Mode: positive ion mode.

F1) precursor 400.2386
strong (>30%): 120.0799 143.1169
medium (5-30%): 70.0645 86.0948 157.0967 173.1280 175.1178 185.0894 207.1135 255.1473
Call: Fragments with one fitting formula: 120.0799 C8H10N+, 70.0645 C4H8N+. Often a marker: 120.0799 (phenylalanine immonium), 70.0645 (proline immonium); isomers are possible. Observed at 225 s.

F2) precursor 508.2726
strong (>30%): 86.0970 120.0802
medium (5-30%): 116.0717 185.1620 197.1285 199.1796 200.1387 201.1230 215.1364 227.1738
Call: Fragments with one fitting formula: 120.0802 C8H10N+, 86.0970 C5H12N+. Often a marker: 120.0802 (phenylalanine immonium); isomers are possible. Observed at 231 s.

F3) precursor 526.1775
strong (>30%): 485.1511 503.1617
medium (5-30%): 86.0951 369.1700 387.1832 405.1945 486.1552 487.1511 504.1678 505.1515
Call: Fragments with one fitting formula: 86.0951 C5H12N+. Observed at 256 s.

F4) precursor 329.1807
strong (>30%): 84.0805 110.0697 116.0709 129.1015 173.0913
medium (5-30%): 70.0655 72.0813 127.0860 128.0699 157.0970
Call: Likely formula C14H24N4O5 ([M+H]+, ion C14H25N4O5+). (p = 0.83). Observed at 174 s.
Possible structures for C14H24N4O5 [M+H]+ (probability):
CC(C)C(NC(=O)CN)C(=O)NCC(=O)N1CCCC1C(=O)O (in silico) 0.17
other 0.83
Peaks:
70.0655 C4H8N+
72.0813 C4H10N+
84.0805 C5H10N+
110.0697 C5H8N3+
116.0709 C5H10NO2+
127.0860 C6H11N2O+
128.0699 C6H10NO2+
129.1015 C6H13N2O+
157.0970 C7H13N2O2+
173.0913 C7H13N2O3+

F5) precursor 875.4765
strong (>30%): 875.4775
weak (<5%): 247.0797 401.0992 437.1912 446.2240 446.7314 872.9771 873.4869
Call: Likely formula C45H72O15 ([M+Na]+, ion C45H72NaO15+). This ion alone may not settle the call. (p = 0.87). Observed at 368 s.
Peaks:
247.0797 C10H15O7+
875.4775 C45H72NaO15+ (precursor)

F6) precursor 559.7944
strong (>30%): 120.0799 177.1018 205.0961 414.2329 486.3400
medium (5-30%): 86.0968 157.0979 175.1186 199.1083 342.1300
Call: Fragments with one fitting formula: 120.0799 C8H10N+, 86.0968 C5H12N+. Often a marker: 120.0799 (phenylalanine immonium), 86.0968 (leucine or isoleucine immonium); isomers are possible. Observed at 240 s.

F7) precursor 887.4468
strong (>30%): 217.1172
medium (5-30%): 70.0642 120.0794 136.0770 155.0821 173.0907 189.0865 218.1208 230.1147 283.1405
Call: Fragments with one fitting formula: 70.0642 C4H8N+. Observed at 262 s.

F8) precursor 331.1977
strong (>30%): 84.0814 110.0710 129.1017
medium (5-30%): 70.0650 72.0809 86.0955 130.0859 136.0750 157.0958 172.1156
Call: Likely formula C14H26N4O5 ([M+H]+, ion C14H27N4O5+). This scan alone may not settle the call. (p = 0.79). Observed at 185 s.
Possible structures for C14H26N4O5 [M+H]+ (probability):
Asn-Val-Val, CC(C)C(NC(=O)C(NC(=O)C(N)CC(N)=O)C(C)C)C(=O)O 0.44
other 0.56
Peaks:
70.0650 C4H8N+
72.0809 C4H10N+
84.0814 C5H10N+
86.0955 C5H12N+
110.0710 C5H8N3+
129.1017 C6H13N2O+
130.0859 C6H12NO2+
136.0750 C8H10NO+
157.0958 C7H13N2O2+

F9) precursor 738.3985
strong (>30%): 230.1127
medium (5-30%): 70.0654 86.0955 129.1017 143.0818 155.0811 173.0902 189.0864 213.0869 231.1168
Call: Fragments with one fitting formula: 86.0955 C5H12N+, 70.0654 C4H8N+. Observed at 235 s.

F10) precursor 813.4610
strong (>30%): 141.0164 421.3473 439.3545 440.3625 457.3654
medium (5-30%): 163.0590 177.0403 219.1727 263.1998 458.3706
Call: Tentatively Kudzusaponin SA1, CC1(C)CC2C3=CCC4C5(C)CCC(OC6OC(C(=O)O)C(O)C(O)C6OC6OC(CO)C(O)C(O)C6O)C(C)(CO)C5CCC4(C)C3(C)CCC2(C)C(O)C1O or a related isomer (C42H68O15, [M+H]+). (p = 0.52). Observed at 326 s.
Possible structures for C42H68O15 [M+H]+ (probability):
Kudzusaponin SA1, CC1(C)CC2C3=CCC4C5(C)CCC(OC6OC(C(=O)O)C(O)C(O)C6OC6OC(CO)C(O)C(O)C6O)C(C)(CO)C5CCC4(C)C3(C)CCC2(C)C(O)C1O 0.35
CC1(CO)CCC2(CO)C(O)CC3(C)C(=CCC4C5(C)CCC(OC6OC(C(=O)O)C(O)C(OC7OC(CO)C(O)C(O)C7O)C6O)C(C)(C)C5CCC43C)C2C1 0.04
CC1(CO)CC(O)C2(C)CCC3(C)C(=CCC4C5(C)CCC(OC6OC(C(=O)O)C(O)C(O)C6OC6OC(CO)C(O)C(O)C6O)C(C)(CO)C5CCC43C)C2C1 0.04
other 0.57
Peaks:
141.0164 C6H5O4+
163.0590 C6H11O5+
219.1727 C15H23O+
263.1998 C17H27O2+
439.3545 C30H47O2+
440.3625 C30H48O2+•
457.3654 C30H49O3+

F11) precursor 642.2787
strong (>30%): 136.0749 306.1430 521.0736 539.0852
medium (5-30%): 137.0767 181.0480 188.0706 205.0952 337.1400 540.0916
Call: No confident match or formula. Observed at 252 s.

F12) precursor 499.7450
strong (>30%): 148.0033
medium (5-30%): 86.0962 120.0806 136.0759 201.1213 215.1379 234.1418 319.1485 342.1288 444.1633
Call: Fragments with one fitting formula: 136.0759 C8H10NO+, 120.0806 C8H10N+, 86.0962 C5H12N+. Often a marker: 136.0759 (tyrosine immonium), 120.0806 (phenylalanine immonium), 86.0962 (leucine or isoleucine immonium); isomers are possible. Observed at 244 s.

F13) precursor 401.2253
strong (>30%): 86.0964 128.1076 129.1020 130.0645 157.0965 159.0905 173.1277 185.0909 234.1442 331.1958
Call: Fragments with one fitting formula: 159.0905 C10H11N2+, 130.0645 C9H8N+, 86.0964 C5H12N+. Often a marker: 159.0905 (tryptophan immonium), 130.0645 (indole methylene), 86.0964 (leucine or isoleucine immonium); isomers are possible. Observed at 195 s.

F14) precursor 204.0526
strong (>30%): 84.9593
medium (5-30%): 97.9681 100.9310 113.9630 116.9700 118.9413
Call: Reads as inorganic or metal-containing ion. (p = 0.80). Observed at 9 s.

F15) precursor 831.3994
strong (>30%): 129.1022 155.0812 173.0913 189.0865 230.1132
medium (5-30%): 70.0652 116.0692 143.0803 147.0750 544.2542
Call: Fragments with one fitting formula: 147.0750 C5H11N2O3+, 143.0803 C6H11N2O2+, 116.0692 C5H10NO2+, 70.0652 C4H8N+. Often a marker: 70.0652 (proline immonium); isomers are possible. Observed at 228 s.

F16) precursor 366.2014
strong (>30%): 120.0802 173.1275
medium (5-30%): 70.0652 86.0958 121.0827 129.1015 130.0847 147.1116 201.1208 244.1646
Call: Tentatively Leu-Ser-Phe, CC(C)CC(N)C(=O)NC(CO)C(=O)NC(Cc1ccccc1)C(=O)O or a related isomer (C18H27N3O5, [M+H]+). (p = 0.52). Observed at 230 s.
Peaks:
70.0652 C4H8N+
86.0958 C5H12N+
120.0802 C8H10N+
129.1015 C6H13N2O+
130.0847 C6H12NO2+
147.1116 C6H15N2O2+
173.1275 C8H17N2O2+
244.1646 C11H22N3O3+

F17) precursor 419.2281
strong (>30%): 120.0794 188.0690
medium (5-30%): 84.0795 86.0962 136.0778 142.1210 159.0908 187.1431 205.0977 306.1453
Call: Tentative composition C21H31N4O5+. (p = 0.69). Observed at 232 s.
Possible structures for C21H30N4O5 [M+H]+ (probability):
CC(C)CC(NC(=O)C(N)C(C)O)C(=O)NC(Cc1c[nH]c2ccccc12)C(=O)O 0.17
CCC(C)C(NC(=O)C(N)C(C)O)C(=O)NC(Cc1c[nH]c2ccccc12)C(=O)O 0.11
CC(C)CC(N)C(=O)NC(C(=O)NC(Cc1c[nH]c2ccccc12)C(=O)O)C(C)O 0.08
CC(C)CC(N)C(=O)NC(CCO)C(=O)NC(Cc1c[nH]c2ccccc12)C(=O)O (in silico) 0.03
other 0.61
Peaks:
84.0795 C5H10N+
86.0962 C5H12N+
120.0794 C8H10N+
142.1210 C8H16NO+
159.0908 C10H11N2+
187.1431 C9H19N2O2+
188.0690 C11H10NO2+
205.0977 C11H13N2O2+

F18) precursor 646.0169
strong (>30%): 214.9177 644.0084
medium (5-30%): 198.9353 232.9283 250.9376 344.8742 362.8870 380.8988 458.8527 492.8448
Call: Reads as inorganic or metal-containing ion. (p = 0.80). Observed at 13 s.

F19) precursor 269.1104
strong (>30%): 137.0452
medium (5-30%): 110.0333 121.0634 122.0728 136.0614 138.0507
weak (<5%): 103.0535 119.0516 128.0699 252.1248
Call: Tentative composition C12H17N2O5+. This scan alone may not settle the call. Observed at 48 s.

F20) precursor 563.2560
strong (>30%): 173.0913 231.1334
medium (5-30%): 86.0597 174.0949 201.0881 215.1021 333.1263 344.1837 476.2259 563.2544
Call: Tentative composition C23H39N4O12+. (p = 0.62). Observed at 166 s.
Peaks:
86.0597 C4H8NO+
173.0913 C7H13N2O3+
215.1021 C9H15N2O4+
231.1334 C10H19N2O4+
333.1263 C13H21N2O8+
344.1837 C20H26NO4+
563.2544 C23H39N4O12+ (precursor)

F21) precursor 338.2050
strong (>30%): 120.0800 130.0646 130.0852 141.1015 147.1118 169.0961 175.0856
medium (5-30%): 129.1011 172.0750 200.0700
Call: Tentative composition C15H29N3NaO4+. This ion alone may not settle the call. (p = 0.68). Observed at 198 s.
Peaks:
120.0800 C8H10N+
129.1011 C6H13N2O+
130.0646 C9H8N+
130.0852 C6H12NO2+
141.1015 C7H13N2O+
147.1118 C6H15N2O2+
169.0961 C8H13N2O2+
172.0750 C11H10NO+
175.0856 C10H11N2O+

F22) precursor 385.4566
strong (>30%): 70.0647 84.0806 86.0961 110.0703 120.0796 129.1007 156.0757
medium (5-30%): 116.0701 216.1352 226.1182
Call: Fragments with one fitting formula: 116.0701 C5H10NO2+, 86.0961 C5H12N+, 84.0806 C5H10N+, 70.0647 C4H8N+. Often a marker: 86.0961 (leucine or isoleucine immonium), 84.0806 (lysine or pipecolate immonium), 70.0647 (proline immonium); isomers are possible. Observed at 194 s.

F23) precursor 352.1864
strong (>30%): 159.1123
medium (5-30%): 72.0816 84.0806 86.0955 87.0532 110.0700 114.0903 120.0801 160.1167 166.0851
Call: Likely formula C17H25N3O5 ([M+H]+, ion C17H26N3O5+). Likely class: Polypeptides. (p = 0.93). Observed at 209 s.
Possible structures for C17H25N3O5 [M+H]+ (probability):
Ser-Val-Phe, CC(C)C(NC(=O)C(N)CO)C(=O)NC(Cc1ccccc1)C(=O)O 0.24
Val-Ser-Phe, CC(C)C(N)C(=O)NC(CO)C(=O)NC(Cc1ccccc1)C(=O)O 0.04
other 0.72
Peaks:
72.0816 C4H10N+
84.0806 C5H10N+
86.0955 C5H12N+
110.0700 C5H8N3+
114.0903 C6H12NO+
120.0801 C8H10N+
159.1123 C7H15N2O2+
166.0851 C9H12NO2+

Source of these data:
Organism or sample type: Acinonyx jubatus
Mass spectrometer: maXis
Method: C18 positive ESI maXis
Health: unhealthy
Material: feces
Treatment: original diet (Special Beef)
Data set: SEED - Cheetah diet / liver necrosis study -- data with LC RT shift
